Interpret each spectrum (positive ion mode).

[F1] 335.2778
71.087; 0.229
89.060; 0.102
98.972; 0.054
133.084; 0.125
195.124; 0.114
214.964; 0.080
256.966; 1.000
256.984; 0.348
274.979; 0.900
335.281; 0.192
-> Small ions: 89.060 C4H9O2+, 71.087 C5H11+. Formula: undetermined. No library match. Retention time: 1.3 min.

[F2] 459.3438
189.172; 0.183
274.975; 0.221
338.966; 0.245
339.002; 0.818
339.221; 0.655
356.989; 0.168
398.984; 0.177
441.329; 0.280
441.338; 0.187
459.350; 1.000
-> Best ion formula, uncertain: C29H47O4+. This scan alone may not settle the call. Retention time: 1.0 min.

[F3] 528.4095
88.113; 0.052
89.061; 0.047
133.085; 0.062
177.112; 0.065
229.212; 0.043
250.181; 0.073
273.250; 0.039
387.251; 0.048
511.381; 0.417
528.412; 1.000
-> Best ion formula, uncertain: C26H58NO9+. This scan alone may not settle the call. Retention time: 1.2 min.

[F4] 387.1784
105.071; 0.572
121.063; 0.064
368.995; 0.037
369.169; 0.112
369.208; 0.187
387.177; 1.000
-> Precursor loses H2O to 369.169. Small ions: 105.071 C8H9+. Formula: undetermined. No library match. Retention time: 0.6 min.

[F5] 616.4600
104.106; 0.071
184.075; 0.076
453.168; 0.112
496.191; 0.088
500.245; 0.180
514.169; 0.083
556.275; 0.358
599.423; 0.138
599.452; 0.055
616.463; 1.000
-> Small ions: 104.106 C5H14NO+. Formula: undetermined. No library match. Retention time: 1.2 min.

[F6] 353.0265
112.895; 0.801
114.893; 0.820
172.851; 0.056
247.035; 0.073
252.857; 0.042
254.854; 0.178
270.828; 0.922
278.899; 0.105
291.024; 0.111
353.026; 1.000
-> Reads as inorganic or metal-containing ion. Retention time: 0.4 min.

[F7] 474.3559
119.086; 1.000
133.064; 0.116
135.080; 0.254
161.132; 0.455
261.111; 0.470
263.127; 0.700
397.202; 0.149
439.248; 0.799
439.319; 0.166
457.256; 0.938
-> Small ions: 119.086 C9H11+. Formula: undetermined. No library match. Retention time: 1.0 min.

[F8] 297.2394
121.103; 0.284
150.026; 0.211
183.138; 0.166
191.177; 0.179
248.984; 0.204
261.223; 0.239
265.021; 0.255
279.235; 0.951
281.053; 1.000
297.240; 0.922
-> Formula: undetermined. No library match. Retention time: 0.9 min.

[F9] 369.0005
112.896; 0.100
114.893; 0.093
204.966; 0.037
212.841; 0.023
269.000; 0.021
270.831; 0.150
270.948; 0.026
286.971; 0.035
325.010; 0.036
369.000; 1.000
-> Reads as inorganic or metal-containing ion. Retention time: 0.4 min.

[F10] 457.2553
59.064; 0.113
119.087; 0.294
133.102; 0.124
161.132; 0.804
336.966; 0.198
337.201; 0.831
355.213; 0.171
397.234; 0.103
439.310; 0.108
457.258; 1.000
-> Small ions: 133.102 C10H13+, 119.087 C9H11+. Formula candidates: C20H42O9P+ (56% of fragment height). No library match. Retention time: 1.1 min.

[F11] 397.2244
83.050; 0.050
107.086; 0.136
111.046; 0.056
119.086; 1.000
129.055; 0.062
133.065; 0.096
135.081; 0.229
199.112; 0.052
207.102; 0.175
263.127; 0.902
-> Small ions: 135.081 C9H11O+, 129.055 C6H9O3+, 119.086 C9H11+, 107.086 C8H11+. Formula: undetermined. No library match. Retention time: 1.1 min.

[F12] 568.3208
104.108; 0.057 (C5H14NO+)
184.073; 0.471 (C5H15NO4P+)
256.092; 0.064
299.113; 0.123 (C14H19O7+)
312.121; 0.155 (C11H23NO7P+)
368.185; 0.065 (C15H31NO7P+)
383.205; 0.058
412.215; 0.087
423.238; 0.529 (C23H35O7+)
568.322; 1.000 (precursor)
-> Tentatively the lipid PC 18:1;O2 (C26H50NO10P, [M+H]+). Retention time: 0.8 min.

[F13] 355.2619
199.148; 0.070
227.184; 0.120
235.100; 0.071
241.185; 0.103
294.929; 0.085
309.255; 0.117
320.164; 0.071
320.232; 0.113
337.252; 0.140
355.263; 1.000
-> The ion is C24H35O2+. Retention time: 0.6 min.

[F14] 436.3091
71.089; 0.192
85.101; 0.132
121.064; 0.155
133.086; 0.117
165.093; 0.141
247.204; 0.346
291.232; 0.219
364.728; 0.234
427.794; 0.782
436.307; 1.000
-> Small ions: 85.101 C6H13+. Formula: undetermined. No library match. Retention time: 1.3 min.

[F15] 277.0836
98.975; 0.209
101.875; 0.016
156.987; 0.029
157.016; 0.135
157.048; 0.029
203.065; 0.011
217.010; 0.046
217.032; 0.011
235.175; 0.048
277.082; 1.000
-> Formula candidates: C13H14ClN4O+ (43% of fragment height); C10H17N2O5S+ (48% of fragment height). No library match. Retention time: 0.5 min.

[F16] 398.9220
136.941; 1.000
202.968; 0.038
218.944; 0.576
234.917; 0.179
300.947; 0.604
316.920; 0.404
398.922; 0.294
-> Reads as inorganic or metal-containing ion. Retention time: 0.4 min.

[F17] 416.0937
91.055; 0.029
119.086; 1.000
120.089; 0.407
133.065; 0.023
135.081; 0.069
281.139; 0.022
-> Small ions: 135.081 C9H11O+, 119.086 C9H11+. Formula: undetermined. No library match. Retention time: 0.7 min.

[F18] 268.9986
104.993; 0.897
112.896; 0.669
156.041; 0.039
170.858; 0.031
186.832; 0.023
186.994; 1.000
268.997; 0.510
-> Reads as salt cluster ion (C6H9O6Na4+). This scan alone may not settle the call. Retention time: 0.4 min.

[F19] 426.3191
227.138; 0.031
245.150; 0.081
355.264; 1.000 (C24H35O2+ (H9NO3 lost))
373.272; 0.663 (C24H37O3+ (2 H2O + NH3 lost))
385.289; 0.040
389.983; 0.061
391.269; 0.061
391.281; 0.020
426.322; 0.267 (precursor)
-> Tentatively cholic acid, CC(CCC(=O)O)C1CCC2C3C(O)CC4CC(O)CCC4(C)C3CC(O)C12C (C24H40O5, [M+NH4]+). Retention time: 0.6 min.
Possible structures for C24H40O5 [M+NH4]+ (probability): cholic acid, CC(CCC(=O)O)C1CCC2C3C(O)CC4CC(O)CCC4(C)C3CC(O)C12C, p=0.63; avicholic acid, CC(CCC(=O)O)C1C(O)CC2C3C(O)CC4CC(O)CCC4(C)C3CCC21C, p=0.04; other, p=0.33

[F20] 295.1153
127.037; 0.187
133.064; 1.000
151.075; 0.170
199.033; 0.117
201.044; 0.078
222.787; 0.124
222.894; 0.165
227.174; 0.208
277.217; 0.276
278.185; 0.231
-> Best ion formula, uncertain: C15H19O6+. This scan alone may not settle the call. Retention time: 0.8 min.

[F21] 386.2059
83.050; 0.081 (C5H7O+)
133.064; 0.057 (C9H9O+)
145.100; 0.056
175.015; 0.057 (C6H8O4P+)
201.126; 0.040
227.044; 0.043
257.056; 0.097 (C11H14O5P+)
313.120; 0.986 (C15H22O5P+ (C4H11N lost))
369.182; 1.000 (C19H30O5P+ (NH3 lost))
386.209; 0.132 (precursor)
-> Best ion formula, uncertain: C19H33NO5P+. Retention time: 0.9 min.

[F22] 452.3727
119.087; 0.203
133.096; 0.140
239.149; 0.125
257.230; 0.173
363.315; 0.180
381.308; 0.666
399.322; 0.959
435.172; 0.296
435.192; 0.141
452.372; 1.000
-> The ion is C27H50NO4+. Some main peaks are unassigned, so the spectrum may be mixed. Retention time: 1.1 min.

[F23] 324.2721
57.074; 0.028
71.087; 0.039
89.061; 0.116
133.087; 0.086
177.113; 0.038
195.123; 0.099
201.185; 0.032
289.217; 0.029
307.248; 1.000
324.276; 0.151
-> Precursor loses NH3 to 307.248. Formula candidates: C20H38NS+ (31% of fragment height). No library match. Retention time: 0.8 min.

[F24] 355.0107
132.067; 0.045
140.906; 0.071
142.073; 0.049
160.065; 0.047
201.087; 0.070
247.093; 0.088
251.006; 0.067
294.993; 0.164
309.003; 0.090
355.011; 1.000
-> Precursor loses C2H4O2 to 294.993. Small ions: 132.067 C5H10NO3+. Formula: undetermined. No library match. Retention time: 0.3 min.

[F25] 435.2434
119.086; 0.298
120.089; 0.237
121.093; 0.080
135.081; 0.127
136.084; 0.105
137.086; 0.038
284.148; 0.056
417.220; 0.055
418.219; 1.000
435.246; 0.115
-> Precursor loses NH3 to 418.219. Small ions: 135.081 C9H11O+, 119.086 C9H11+. Formula candidates: C19H39N4O3S2+ (83% of fragment height); C21H36N2NaO6+ (75% of fragment height). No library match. Retention time: 0.7 min.

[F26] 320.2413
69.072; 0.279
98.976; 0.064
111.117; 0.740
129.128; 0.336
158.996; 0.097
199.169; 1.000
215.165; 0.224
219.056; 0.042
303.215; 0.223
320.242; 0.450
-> Precursor loses NH3 to 303.215. Formula candidates: C16H34NO5+ (58% of fragment height). If right, neutral C16H30O5, [M+NH4]+. Assuming C16H34NO5+: fragments: 303.215 C16H31O5+, 215.165 C12H23O3+, 199.169 C12H23O2+, 129.128 C8H17O+, 111.117 C8H15+. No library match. Retention time: 0.9 min.

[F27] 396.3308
71.090; 0.055
89.061; 0.121
133.084; 0.154
149.023; 0.277
177.110; 0.051
229.214; 0.048
239.150; 0.142 (C10H23O6+)
379.214; 0.112
379.304; 1.000 (C20H43O6+ (NH3 lost))
396.329; 0.430 (precursor)
-> C20H46NO6+; most likely C20H42O6 as [M+NH4]+. No structure assigned. This scan alone may not settle the call. Retention time: 1.2 min.
Possible structures for C20H42O6 [M+NH4]+ (probability): 2-[2-[2-[2-(2-decoxyethoxy)ethoxy]ethoxy]ethoxy]ethanol, CCCCCCCCCCOCCOCCOCCOCCOCCO, p=0.35; CCCCCCC(C)CCOCCOCCOCCOCCOCCO, p=0.09; other, p=0.56

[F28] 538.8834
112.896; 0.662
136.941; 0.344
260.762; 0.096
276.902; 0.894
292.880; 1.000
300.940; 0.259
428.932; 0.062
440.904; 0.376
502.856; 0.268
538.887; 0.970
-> Reads as inorganic or metal-containing ion. Retention time: 0.4 min.

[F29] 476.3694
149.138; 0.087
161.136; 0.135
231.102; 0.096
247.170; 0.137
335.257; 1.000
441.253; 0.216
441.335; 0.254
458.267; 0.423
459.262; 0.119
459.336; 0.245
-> Precursor loses H2O + NH3 to 441.335. Formula: undetermined. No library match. Retention time: 1.1 min.

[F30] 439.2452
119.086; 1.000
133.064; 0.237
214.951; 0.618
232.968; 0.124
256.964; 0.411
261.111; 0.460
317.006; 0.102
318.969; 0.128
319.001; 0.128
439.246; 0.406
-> Small ions: 119.086 C9H11+. Formula: undetermined. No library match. Retention time: 1.1 min.

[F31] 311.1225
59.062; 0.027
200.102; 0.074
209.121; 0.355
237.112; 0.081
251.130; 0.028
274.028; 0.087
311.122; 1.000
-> Best ion formula, uncertain: C14H19N2O6+. The call may need more than this one scan. Retention time: 0.5 min.

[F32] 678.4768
133.086; 0.028 (C6H13O3+)
177.112; 0.020 (C8H17O4+)
247.205; 0.023 (C17H27O+)
291.231; 0.050 (C19H31O2+)
335.259; 0.015 (C21H35O3+)
535.307; 0.018
558.284; 0.017
618.305; 0.104
661.449; 0.190 (C35H65O11+ (NH3 lost))
678.477; 1.000 (precursor)
-> [M+NH4]+ of C35H64O11; a weak lead is CCCCCCCCCc1ccc(OCCOCCOCCOCCOCCOCCOCCOCCOCCOCCO)cc1 or something close to it. Retention time: 1.3 min.
Possible structures for C35H64O11 [M+NH4]+ (probability): CCCCCCCCCc1ccc(OCCOCCOCCOCCOCCOCCOCCOCCOCCOCCO)cc1, p=0.39; CCCCCCC(C)(C)c1ccc(OCCOCCOCCOCCOCCOCCOCCOCCOCCOCCO)cc1, p=0.07; CC(C)CCCCCCc1ccc(OCCOCCOCCOCCOCCOCCOCCOCCOCCOCCO)cc1, p=0.06; CC(C)C(C)CC(C)(C)c1ccc(OCCOCCOCCOCCOCCOCCOCCOCCOCCOCCO)cc1, p=0.05; CCC(C)CCC(CC)c1ccc(OCCOCCOCCOCCOCCOCCOCCOCCOCCOCCO)cc1, p=0.05; other, p=0.38

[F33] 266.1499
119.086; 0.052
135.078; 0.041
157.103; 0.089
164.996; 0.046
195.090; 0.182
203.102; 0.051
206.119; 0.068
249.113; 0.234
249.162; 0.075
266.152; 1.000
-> Small ions: 119.086 C9H11+. Formula: undetermined. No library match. Retention time: 0.5 min.

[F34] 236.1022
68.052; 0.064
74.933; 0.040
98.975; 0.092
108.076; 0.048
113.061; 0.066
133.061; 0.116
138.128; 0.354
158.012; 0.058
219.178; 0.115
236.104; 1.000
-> Best ion formula, uncertain: C9H19NO4P+. This scan alone may not settle the call. Retention time: 0.5 min.

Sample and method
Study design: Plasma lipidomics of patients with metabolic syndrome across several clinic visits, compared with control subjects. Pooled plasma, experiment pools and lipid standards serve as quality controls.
Run type: pooled QC
Dataset: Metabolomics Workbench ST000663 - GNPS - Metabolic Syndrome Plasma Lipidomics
